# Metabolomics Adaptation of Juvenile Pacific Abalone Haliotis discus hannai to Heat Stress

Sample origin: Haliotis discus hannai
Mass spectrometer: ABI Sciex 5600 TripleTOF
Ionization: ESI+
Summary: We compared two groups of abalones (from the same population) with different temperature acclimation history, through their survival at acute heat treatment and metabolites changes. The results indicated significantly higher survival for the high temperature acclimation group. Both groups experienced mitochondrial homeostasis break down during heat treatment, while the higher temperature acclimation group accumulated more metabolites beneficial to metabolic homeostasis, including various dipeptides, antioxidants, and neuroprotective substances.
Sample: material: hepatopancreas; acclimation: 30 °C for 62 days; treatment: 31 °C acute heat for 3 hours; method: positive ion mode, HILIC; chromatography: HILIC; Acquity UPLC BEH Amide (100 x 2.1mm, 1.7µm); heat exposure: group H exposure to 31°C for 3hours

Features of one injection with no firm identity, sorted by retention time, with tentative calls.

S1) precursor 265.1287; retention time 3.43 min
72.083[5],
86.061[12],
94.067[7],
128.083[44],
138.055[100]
Ranked ion formulas (unconfirmed): C12H17N4O3+ (76% of fragment height). Under C12H17N4O3+: assigned ions: 138.055 C7H8NO2+, 128.083 C5H10N3O+, 94.067 C6H8N+, 86.061 C4H8NO+, 72.083 C4H10N+.

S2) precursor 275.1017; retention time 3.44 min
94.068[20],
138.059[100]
Composition C14H15N2O4+; not identified further. This ion alone may not settle the call. Some main peaks are unassigned, so the spectrum may be mixed.

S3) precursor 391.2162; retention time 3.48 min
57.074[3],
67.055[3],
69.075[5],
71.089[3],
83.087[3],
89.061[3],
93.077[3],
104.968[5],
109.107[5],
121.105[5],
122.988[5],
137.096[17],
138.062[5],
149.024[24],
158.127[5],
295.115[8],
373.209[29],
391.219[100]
Neutral losses: H2O to 373.209. By mass alone: 89.061 C4H9O2+, 83.087 C6H11+, 67.055 C5H7+.

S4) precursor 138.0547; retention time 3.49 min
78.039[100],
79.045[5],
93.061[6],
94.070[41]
Composition C7H8NO2+; not identified further. Possibly formed in the source. Some main peaks are unassigned, so the spectrum may be mixed.

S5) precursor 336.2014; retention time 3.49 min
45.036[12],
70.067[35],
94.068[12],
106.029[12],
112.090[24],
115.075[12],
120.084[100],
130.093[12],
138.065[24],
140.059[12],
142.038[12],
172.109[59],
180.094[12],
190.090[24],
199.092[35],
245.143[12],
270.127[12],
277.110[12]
Neutral losses: C3H9NO2 to 245.143. By mass alone: 70.067 C4H8N+. Commonly read as 70.067 (proline immonium), though other structures fit.

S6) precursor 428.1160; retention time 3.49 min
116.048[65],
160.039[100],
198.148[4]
Ranked ion formulas (unconfirmed): C16H23NNaO11+ (89% of fragment height).

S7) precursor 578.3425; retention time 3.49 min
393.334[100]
C26H49N4O10+; most likely C26H48N4O10 as [M+H]+. No structure assigned. The selected precursor is its M+1 isotope peak. Confidence 0.85.

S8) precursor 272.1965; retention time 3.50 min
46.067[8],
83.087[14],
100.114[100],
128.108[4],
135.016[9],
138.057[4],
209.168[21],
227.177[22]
Neutral losses: CH3NO to 227.177. Ranked ion formulas (unconfirmed): C13H26N3O3+ (63% of fragment height). Top candidate: [M+H]+ of C13H25N3O3. Under C13H26N3O3+: fragment formulas: 227.177 C12H23N2O2+, 209.168 C12H21N2O+, 138.057 C7H8NO2+, 128.108 C7H14NO+, 100.114 C6H14N+, 83.087 C6H11+.

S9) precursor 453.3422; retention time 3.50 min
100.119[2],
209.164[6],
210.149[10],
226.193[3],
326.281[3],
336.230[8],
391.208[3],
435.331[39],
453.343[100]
Composition C24H45N4O4+; not identified further.

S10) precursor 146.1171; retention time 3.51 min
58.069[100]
Ion formula probably C7H16NO2+. Possibly formed in the source. Some main peaks are unassigned, so the spectrum may be mixed.

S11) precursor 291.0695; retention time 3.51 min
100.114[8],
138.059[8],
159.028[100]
Neutral losses: C5H8O4 to 159.028. By mass alone: 100.114 C6H14N+.

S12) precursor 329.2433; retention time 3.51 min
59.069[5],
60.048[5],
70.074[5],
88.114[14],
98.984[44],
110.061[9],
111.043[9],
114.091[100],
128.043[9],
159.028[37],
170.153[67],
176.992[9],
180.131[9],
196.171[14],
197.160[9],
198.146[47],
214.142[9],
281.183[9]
Composition C17H33N2O4+; not identified further. A better scan would help confirm this.

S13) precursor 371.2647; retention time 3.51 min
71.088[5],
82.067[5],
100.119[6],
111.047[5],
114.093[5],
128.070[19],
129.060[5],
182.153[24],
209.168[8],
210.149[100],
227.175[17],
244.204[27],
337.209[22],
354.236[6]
[M+H]+ of C18H34N4O4; a weak lead is N'-[6-[(6-amino-6-oxohexanoyl)amino]hexyl]hexanediamide, NC(=O)CCCCC(=O)NCCCCCCNC(=O)CCCCC(N)=O or something close to it. Confidence 0.53.
Fragment ions: 244.204 = C12H26N3O2+; 209.168 = C12H21N2O+; 114.093 = C6H12NO+; 82.067 = C5H8N+
Candidates for C18H34N4O4 [M+H]+, with the chance of each: N'-[6-[(6-amino-6-oxohexanoyl)amino]hexyl]hexanediamide, NC(=O)CCCCC(=O)NCCCCCCNC(=O)CCCCC(N)=O: 43%; other: 57%

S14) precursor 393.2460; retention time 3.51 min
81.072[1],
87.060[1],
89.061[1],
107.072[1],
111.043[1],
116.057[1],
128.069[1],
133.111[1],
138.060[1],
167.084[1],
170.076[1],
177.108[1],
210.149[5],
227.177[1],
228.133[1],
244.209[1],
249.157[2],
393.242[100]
By mass alone: 89.061 C4H9O2+, 81.072 C6H9+.

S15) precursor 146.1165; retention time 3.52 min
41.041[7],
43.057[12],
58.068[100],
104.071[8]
Ion formula probably C7H16NO2+. Possibly formed in the source. Some main peaks are unassigned, so the spectrum may be mixed.

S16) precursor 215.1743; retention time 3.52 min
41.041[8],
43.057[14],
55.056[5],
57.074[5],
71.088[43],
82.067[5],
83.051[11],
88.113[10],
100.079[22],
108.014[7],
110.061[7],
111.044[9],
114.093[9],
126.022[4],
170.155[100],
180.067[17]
Ion formula probably C11H23N2O2+. This ion alone may not settle the call. Confidence 0.79.
Fragment ions: 170.155 = C10H20NO+ loss of CH3NO; 114.093 = C6H12NO+; 111.044 = C6H7O2+; 110.061 = C6H8NO+; 88.113 = C5H14N+; 83.051 = C5H7O+; 82.067 = C5H8N+

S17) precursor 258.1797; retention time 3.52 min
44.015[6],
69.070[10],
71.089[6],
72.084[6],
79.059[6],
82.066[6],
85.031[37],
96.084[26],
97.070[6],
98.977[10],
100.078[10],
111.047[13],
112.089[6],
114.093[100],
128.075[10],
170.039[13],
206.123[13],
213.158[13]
C12H24N3O3+; most likely C12H23N3O3 as [M+H]+. No structure assigned.

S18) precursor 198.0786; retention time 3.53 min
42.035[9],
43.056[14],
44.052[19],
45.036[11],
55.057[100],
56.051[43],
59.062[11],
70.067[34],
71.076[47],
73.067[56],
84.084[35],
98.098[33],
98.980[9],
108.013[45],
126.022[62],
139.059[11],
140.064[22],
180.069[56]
Neutral losses: H2O to 180.069. By mass alone: 73.067 C4H9O+, 70.067 C4H8N+, 59.062 C2H7N2+, 56.051 C3H6N+, 43.056 C3H7+, 42.035 C2H4N+. Commonly read as 70.067 (proline immonium), though other structures fit.

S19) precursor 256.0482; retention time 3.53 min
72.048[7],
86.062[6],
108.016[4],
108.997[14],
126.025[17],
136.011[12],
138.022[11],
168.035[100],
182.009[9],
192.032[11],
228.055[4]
Likely calcium adduct ion: CaC9H14NO5+. Confidence 0.58.

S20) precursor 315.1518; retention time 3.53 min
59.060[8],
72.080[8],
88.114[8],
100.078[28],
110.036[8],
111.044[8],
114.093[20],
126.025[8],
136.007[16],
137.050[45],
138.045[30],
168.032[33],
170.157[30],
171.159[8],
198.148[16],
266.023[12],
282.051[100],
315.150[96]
By mass alone: 170.157 C10H20NO+, 100.078 C5H10NO+, 88.114 C5H14N+, 72.080 C4H10N+, 59.060 C2H7N2+.

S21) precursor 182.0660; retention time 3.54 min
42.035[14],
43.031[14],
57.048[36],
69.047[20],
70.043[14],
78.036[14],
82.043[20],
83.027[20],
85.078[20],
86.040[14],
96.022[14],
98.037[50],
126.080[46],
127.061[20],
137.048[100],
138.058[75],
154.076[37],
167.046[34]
C6H8N5O2+; most likely C6H7N5O2 as [M+H]+. No structure assigned.

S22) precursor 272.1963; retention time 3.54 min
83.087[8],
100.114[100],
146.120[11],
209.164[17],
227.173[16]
By mass alone: 100.114 C6H14N+, 83.087 C6H11+. Ranked ion formulas (unconfirmed): C13H26N3O3+ (49% of fragment height).

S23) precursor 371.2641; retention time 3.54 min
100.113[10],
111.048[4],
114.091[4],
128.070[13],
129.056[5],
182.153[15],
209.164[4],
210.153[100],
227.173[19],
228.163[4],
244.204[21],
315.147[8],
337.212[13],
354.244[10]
Composition C18H35N4O4+; not identified further. Some main peaks are unassigned, so the spectrum may be mixed.

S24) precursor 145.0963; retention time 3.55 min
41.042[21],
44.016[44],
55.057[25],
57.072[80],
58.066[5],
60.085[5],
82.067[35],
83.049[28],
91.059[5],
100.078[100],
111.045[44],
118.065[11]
[M+H]+ of C6H12N2O2; a weak lead is Adipamide, NC(=O)CCCCC(N)=O or something close to it. Some main peaks are unassigned, so the spectrum may be mixed.

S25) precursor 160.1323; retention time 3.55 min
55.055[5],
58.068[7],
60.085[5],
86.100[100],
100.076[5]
Ion formula probably C8H18NO2+. Some main peaks are unassigned, so the spectrum may be mixed.
